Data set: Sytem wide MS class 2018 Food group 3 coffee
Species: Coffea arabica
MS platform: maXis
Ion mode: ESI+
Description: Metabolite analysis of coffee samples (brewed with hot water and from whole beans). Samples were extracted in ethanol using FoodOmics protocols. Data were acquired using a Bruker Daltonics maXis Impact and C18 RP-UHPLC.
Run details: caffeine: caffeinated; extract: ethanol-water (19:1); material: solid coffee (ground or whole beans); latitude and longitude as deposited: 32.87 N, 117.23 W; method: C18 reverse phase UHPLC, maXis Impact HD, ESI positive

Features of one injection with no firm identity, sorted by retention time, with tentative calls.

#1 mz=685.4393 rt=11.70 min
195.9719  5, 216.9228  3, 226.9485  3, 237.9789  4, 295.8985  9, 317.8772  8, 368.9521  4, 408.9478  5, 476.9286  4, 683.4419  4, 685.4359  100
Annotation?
Tentative composition C42H63NaO4P+. Another ion of the same compound would help confirm this.

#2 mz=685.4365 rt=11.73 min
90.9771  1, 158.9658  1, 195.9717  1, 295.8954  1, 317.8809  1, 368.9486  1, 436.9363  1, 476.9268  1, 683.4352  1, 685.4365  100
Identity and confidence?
Ion formula C42H63NaO4P+; adduct and structure open. Another ion of the same compound would help confirm this.

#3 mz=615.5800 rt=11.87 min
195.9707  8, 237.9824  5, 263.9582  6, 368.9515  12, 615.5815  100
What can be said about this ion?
Tentative composition C38H76N2NaO2+. This scan alone may not settle the call.

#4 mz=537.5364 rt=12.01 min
281.2948  13 <C18H37N2+>, 282.2799  100 <C18H36NO+>, 283.2838  22, 284.2871  2, 299.3066  18 <C18H39N2O+>, 300.3062  3, 310.3092  2, 537.5367  3 <C34H69N2O2+ (precursor)>
What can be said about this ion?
Tentatively N-[2-(hexadecanoylamino)ethyl]hexadecanamide, CCCCCCCCCCCCCCCC(=O)NCCNC(=O)CCCCCCCCCCCCCCC or a related isomer (C34H68N2O2, [M+H]+). Likely class: Fatty Acyls. Estimated probability 0.68.
Ranked candidates for C34H68N2O2 [M+H]+: N-[2-(hexadecanoylamino)ethyl]hexadecanamide, CCCCCCCCCCCCCCCC(=O)NCCNC(=O)CCCCCCCCCCCCCCC: 0.68 | not listed: 0.32

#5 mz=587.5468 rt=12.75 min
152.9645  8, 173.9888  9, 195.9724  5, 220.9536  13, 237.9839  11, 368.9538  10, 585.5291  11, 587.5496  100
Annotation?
Likely inorganic or metal-containing ion. Estimated probability 0.80.

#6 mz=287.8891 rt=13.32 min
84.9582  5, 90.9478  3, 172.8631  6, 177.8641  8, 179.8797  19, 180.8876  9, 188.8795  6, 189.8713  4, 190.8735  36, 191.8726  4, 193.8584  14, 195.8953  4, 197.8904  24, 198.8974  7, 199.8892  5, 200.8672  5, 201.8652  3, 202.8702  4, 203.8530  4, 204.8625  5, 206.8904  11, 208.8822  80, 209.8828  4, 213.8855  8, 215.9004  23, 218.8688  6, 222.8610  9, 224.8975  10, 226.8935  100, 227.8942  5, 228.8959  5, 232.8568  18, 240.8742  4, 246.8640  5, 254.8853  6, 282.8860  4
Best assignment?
Likely inorganic or metal-containing ion. Estimated probability 0.80.
